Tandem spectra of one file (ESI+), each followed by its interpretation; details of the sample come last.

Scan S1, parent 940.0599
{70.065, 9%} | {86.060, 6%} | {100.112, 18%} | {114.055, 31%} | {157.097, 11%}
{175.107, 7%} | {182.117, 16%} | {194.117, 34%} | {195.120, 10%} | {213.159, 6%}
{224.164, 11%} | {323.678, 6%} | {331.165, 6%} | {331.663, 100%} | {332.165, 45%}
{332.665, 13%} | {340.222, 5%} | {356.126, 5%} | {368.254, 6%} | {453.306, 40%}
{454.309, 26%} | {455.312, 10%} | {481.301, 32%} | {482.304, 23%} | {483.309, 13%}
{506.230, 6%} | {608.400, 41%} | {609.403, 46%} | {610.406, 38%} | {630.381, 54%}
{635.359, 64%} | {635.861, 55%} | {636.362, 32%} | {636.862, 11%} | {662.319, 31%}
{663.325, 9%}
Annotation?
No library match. No confident formula. Low-mass fragments fit 157.097 C7H13N2O2+, 114.055 C5H8NO2+, 100.112 C6H14N+, 86.060 C4H8NO+, 70.065 C4H8N+. RT = 349 s

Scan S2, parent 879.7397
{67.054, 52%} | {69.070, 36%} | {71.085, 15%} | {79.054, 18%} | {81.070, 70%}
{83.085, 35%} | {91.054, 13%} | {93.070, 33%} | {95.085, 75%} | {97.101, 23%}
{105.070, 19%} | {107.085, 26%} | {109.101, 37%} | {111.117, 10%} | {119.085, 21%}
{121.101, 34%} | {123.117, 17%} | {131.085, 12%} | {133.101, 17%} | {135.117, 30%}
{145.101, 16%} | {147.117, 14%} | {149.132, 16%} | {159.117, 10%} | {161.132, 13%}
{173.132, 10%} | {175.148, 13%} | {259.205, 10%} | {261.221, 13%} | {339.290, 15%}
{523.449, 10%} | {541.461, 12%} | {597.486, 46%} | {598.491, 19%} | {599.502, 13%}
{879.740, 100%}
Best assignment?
Likely formula C55H100O6 ([M+Na]+, ion C55H100NaO6+). Confidence 0.88. RT = 720 s.
Peak formulas, by exact mass: 67.054 = C5H7+; 69.070 = C5H9+; 71.085 = C5H11+; 79.054 = C6H7+; 81.070 = C6H9+; 83.085 = C6H11+; 91.054 = C7H7+; 93.070 = C7H9+; 95.085 = C7H11+; 97.101 = C7H13+; 105.070 = C8H9+; 107.085 = C8H11+; 109.101 = C8H13+; 111.117 = C8H15+; 119.085 = C9H11+; 121.101 = C9H13+; 123.117 = C9H15+; 131.085 = C10H11+; 133.101 = C10H13+; 135.117 = C10H15+; 145.101 = C11H13+; 147.117 = C11H15+; 149.132 = C11H17+; 159.117 = C12H15+; 161.132 = C12H17+; 173.132 = C13H17+; 175.148 = C13H19+; 259.205 = C18H27O+; 261.221 = C18H29O+; 339.290 = C21H39O3+; 541.461 = C36H61O3+; 599.502 = C39H67O4+; 879.740 = precursor

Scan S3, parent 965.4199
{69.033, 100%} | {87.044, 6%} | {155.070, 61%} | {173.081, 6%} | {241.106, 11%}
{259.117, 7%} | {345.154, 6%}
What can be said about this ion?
Ion formula probably C44H69O23+. Confidence 0.80. RT = 379 s.
Peak formulas, by exact mass: 69.033 = C4H5O+; 87.044 = C4H7O2+; 155.070 = C8H11O3+; 173.081 = C8H13O4+; 241.106 = C12H17O5+; 259.117 = C12H19O6+; 345.154 = C16H25O8+

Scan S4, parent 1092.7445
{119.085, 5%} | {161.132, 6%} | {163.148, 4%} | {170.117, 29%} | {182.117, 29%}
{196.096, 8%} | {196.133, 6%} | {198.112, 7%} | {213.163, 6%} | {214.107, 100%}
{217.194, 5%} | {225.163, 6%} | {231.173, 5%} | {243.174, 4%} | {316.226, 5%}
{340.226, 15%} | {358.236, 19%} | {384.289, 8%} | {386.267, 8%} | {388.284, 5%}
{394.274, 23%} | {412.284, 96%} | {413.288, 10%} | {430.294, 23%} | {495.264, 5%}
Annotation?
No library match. No confident formula. Low-mass fragments fit 170.117 C9H16NO2+, 161.132 C12H17+. RT = 677 s

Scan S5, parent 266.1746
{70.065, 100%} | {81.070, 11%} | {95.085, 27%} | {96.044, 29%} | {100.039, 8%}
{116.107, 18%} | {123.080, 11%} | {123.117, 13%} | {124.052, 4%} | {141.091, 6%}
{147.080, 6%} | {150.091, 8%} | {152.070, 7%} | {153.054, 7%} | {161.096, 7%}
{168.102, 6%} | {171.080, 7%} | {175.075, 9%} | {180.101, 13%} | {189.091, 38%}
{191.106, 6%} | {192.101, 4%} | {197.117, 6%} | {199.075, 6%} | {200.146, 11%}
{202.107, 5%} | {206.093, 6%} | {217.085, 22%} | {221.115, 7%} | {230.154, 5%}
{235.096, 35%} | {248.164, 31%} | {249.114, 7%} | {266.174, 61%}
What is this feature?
Composition C15H24NO3+; not identified further. Class: Organooxygen compounds. Confidence 0.99. RT = 186 s.
Possible structures (probability): CC(C(=O)CCCCC(O)C(C)O)C(=O)N1C=CCC1 as [M+H-H2O]+ 0.30; CC(=O)CCCCCC(=O)C(C)C(=O)N1C=CCC1 as [M+H]+ (in silico) 0.07; CC(C(=O)CCCCC1OC1C)C(=O)N1C=CCC1 as [M+H]+ (in silico) 0.03; none of these 0.60
Peak formulas, by exact mass: 70.065 = C4H8N+; 81.070 = C6H9+; 95.085 = C7H11+; 96.044 = C5H6NO+; 100.039 = C4H6NO2+; 116.107 = C6H14NO+; 123.080 = C8H11O+; 123.117 = C9H15+; 141.091 = C8H13O2+; 147.080 = C10H11O+; 150.091 = C9H12NO+; 152.070 = C8H10NO2+; 153.054 = C8H9O3+; 161.096 = C11H13O+; 168.102 = C9H14NO2+ (loss of C6H10O); 171.080 = C12H11O+ (loss of C3H13NO2); 180.101 = C10H14NO2+ (loss of C5H10O); 189.091 = C12H13O2+ (loss of C3H11NO); 191.106 = C12H15O2+ (loss of C3H9NO); 192.101 = C11H14NO2+ (loss of C4H10O); 197.117 = C11H17O3+ (loss of C4H7N); 230.154 = C15H20NO+ (loss of 2 H2O); 248.164 = C15H22NO2+ (loss of H2O); 266.174 = precursor

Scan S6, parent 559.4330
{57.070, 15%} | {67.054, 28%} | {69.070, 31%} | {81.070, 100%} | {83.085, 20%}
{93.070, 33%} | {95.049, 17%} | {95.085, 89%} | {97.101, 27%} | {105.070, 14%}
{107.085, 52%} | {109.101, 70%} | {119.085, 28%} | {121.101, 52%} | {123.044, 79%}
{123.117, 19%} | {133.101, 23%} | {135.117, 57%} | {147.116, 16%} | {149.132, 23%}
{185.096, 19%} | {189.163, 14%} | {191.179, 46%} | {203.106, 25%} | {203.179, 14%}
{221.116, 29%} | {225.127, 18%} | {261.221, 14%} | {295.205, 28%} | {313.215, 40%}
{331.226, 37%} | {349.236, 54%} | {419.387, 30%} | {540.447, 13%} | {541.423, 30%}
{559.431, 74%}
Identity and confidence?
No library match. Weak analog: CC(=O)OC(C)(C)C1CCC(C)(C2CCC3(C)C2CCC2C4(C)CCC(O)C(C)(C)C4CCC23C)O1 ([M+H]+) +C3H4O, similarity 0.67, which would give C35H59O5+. Ranked ion formulas (unconfirmed): C35H59O5+ (score 0.88, explains 100%). Under C35H59O5+: fragment formulas: 541.423 C35H57O4+, 419.387 C28H51O2+, 349.236 C21H33O4+, 331.226 C21H31O3+, 313.215 C21H29O2+, 295.205 C21H27O+, 261.221 C18H29O+, 225.127 C16H17O+, 221.116 C13H17O3+, 203.179 C15H23+, 203.106 C13H15O2+, 191.179 C14H23+, 189.163 C14H21+, 185.096 C13H13O+, 149.132 C11H17+, 147.116 C11H15+, 135.117 C10H15+, 133.101 C10H13+, 123.117 C9H15+, 123.044 C7H7O2+, 121.101 C9H13+, 119.085 C9H11+, 109.101 C8H13+, 107.085 C8H11+, 105.070 C8H9+, 97.101 C7H13+, 95.085 C7H11+, 95.049 C6H7O+, 93.070 C7H9+, 83.085 C6H11+, 81.070 C6H9+, 69.070 C5H9+, 67.054 C5H7+, 57.070 C4H9+. Losses from the precursor: H2O to 541.423. RT = 617 s

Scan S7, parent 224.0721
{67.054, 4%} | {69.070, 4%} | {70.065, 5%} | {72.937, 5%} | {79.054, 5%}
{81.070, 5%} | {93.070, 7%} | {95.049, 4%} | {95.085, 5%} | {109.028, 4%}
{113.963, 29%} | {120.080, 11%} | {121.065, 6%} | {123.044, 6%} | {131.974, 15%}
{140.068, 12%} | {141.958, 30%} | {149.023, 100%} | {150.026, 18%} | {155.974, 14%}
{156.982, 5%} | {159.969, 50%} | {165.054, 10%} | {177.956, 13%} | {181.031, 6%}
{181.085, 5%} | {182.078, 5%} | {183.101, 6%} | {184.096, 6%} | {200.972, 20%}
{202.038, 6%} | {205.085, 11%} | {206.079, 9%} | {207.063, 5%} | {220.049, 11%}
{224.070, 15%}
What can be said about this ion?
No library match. No confident formula. Low-mass fragments fit 123.044 C7H7O2+, 121.065 C8H9O+, 120.080 C8H10N+, 93.070 C7H9+, 79.054 C6H7+, 70.065 C4H8N+. RT = 44 s

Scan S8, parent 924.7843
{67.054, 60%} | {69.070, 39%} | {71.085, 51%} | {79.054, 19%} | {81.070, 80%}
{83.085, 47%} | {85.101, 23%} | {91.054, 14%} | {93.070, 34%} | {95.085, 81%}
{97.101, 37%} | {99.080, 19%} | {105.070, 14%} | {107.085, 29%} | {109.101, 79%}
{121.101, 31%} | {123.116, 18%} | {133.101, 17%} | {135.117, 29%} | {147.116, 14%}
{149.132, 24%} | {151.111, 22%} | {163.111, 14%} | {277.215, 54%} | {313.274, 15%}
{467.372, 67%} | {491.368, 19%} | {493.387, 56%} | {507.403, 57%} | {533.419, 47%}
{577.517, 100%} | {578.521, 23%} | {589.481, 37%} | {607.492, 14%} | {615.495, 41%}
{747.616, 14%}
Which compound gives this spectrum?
Ion formula probably C55H106NO9+. Another ion of the same compound would help confirm this. Confidence 0.84. RT = 720 s.
Peak formulas, by exact mass: 67.054 = C5H7+; 69.070 = C5H9+; 71.085 = C5H11+; 79.054 = C6H7+; 81.070 = C6H9+; 83.085 = C6H11+; 85.101 = C6H13+; 91.054 = C7H7+; 93.070 = C7H9+; 95.085 = C7H11+; 97.101 = C7H13+; 99.080 = C6H11O+; 105.070 = C8H9+; 107.085 = C8H11+; 109.101 = C8H13+; 121.101 = C9H13+; 123.116 = C9H15+; 133.101 = C10H13+; 135.117 = C10H15+; 147.116 = C11H15+; 149.132 = C11H17+; 151.111 = C10H15O+; 163.111 = C11H15O+; 277.215 = C18H29O2+; 467.372 = C28H51O5+; 491.368 = C37H47+; 493.387 = C30H53O5+; 507.403 = C31H55O5+; 577.517 = C37H69O4+; 607.492 = C37H67O6+

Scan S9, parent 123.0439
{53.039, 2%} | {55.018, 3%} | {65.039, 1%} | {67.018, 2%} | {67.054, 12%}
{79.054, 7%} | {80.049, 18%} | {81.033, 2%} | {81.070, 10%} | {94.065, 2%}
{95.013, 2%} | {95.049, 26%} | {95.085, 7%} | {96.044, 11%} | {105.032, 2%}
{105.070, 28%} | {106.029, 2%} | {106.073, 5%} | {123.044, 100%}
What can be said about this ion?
Ion formula probably C7H7O2+. RT = 46 s

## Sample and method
MS platform: Q Exactive
Method: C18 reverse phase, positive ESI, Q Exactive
Run type: pooled QC
Data set: Chemical and Genetic Fungal Diversity
Tags: LCMS, ALTERNARIA
